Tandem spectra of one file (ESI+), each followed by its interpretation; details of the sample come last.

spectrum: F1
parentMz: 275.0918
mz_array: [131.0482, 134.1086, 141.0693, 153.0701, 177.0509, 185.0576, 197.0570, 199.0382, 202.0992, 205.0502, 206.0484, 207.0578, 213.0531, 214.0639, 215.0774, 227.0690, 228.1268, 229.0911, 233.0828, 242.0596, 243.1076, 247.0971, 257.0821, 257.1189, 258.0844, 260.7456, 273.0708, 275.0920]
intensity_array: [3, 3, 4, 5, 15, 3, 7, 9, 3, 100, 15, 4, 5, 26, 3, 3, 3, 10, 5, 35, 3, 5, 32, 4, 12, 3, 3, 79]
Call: Best ion formula, uncertain: C15H15O5+. A better scan would help confirm this. Observed at 4.0 min.

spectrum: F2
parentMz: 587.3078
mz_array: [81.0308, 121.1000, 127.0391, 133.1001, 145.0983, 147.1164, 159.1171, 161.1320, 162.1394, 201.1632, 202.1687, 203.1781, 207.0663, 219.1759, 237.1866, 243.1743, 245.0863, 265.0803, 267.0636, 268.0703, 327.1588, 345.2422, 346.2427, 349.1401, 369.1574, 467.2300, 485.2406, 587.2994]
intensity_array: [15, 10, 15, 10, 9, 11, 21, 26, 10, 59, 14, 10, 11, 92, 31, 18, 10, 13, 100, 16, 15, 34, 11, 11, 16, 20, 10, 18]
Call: Best ion formula, uncertain: C29H47O12+. A better scan would help confirm this. Observed at 3.8 min.

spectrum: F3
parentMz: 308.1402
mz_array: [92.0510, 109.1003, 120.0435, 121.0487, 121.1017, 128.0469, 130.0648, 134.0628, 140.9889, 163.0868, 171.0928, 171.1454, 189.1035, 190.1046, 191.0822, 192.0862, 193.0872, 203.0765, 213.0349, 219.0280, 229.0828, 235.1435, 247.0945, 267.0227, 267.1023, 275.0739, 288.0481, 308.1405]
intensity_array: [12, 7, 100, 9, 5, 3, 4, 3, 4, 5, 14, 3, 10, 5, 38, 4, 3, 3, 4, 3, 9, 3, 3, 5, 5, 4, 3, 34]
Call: Ion C18H18N3O2+, likely [M+H]+ of C18H17N3O2; structure open. A better scan would help confirm this. Observed at 3.7 min.
Peak assignments: 109.1003 C8H13+; 120.0435 C7H6NO+; 121.1017 C9H13+; 130.0648 C9H8N+; 163.0868 C9H11N2O+; 191.0822 C10H11N2O2+; 308.1405 C18H18N3O2+ (precursor)

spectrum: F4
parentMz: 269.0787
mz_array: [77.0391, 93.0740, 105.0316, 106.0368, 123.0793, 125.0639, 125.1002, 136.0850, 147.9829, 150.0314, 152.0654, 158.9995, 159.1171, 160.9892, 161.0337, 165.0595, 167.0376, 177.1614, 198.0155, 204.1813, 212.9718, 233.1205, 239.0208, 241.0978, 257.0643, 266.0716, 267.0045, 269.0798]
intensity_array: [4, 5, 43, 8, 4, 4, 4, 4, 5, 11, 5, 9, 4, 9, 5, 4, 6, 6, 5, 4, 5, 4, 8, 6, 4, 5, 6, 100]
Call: Best ion formula, uncertain: C14H14NaO4+. Observed at 3.7 min.

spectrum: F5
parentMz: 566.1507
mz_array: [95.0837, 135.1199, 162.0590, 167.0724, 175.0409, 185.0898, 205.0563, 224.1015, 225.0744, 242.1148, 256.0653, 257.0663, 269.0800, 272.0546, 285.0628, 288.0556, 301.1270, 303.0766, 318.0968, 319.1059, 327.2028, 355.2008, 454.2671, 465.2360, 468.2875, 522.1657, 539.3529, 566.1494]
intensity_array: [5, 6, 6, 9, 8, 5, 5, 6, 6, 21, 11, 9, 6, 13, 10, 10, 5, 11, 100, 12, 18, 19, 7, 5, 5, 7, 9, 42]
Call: Best ion formula, uncertain: C25H28NO14+. A better scan would help confirm this. Observed at 3.7 min.
Peak assignments: 242.1148 C12H18O5+•; 256.0653 C7H14NO9+; 257.0663 C11H13O7+; 269.0800 C16H13O4+; 272.0546 C14H10NO5+; 285.0628 C15H11NO5+•; 288.0556 C7H14NO11+; 301.1270 C14H21O7+; 318.0968 C16H16NO6+; 319.1059 C16H17NO6+•; 566.1494 C25H28NO14+ (precursor)

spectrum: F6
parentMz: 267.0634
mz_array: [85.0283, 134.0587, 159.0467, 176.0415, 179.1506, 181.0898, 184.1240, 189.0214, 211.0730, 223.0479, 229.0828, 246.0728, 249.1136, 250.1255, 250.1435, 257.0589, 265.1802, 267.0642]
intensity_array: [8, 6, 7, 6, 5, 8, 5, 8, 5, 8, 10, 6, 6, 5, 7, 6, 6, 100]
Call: Ion formula C14H12NaO4+; adduct and structure open. This ion alone may not settle the call. Observed at 3.9 min.

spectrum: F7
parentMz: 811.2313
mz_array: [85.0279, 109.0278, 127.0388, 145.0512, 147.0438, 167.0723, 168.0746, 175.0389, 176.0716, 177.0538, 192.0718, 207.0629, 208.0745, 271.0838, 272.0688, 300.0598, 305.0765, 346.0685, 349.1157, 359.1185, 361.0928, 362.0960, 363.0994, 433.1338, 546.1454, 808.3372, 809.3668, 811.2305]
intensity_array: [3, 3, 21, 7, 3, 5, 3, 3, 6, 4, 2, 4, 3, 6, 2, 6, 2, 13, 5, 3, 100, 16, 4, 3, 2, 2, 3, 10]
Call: Best ion formula, uncertain: C36H43O21+. Observed at 3.8 min.
Peak assignments: 127.0388 C6H7O3+; 346.0685 C17H14O8+•; 361.0928 C18H17O8+; 811.2305 C36H43O21+ (precursor)

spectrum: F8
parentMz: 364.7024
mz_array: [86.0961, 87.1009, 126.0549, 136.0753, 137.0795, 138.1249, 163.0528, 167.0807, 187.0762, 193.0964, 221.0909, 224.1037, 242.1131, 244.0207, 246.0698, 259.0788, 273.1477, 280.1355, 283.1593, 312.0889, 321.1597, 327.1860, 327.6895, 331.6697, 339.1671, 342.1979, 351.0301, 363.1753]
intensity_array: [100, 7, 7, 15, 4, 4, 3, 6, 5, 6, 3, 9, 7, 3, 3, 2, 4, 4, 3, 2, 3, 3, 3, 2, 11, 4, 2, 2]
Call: Small ions: 126.0549 C6H8NO2+, 86.0961 C5H12N+. Observed at 3.9 min.

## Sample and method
Organism or sample type: Citrus sinensis
Acquired on: maXis 4G
Study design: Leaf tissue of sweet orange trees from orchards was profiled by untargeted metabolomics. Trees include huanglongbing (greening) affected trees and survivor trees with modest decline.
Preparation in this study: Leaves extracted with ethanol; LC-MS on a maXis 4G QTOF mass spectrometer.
Method: maXis 4G LC-MS
Extract: ethanol
Material: leaf
Title: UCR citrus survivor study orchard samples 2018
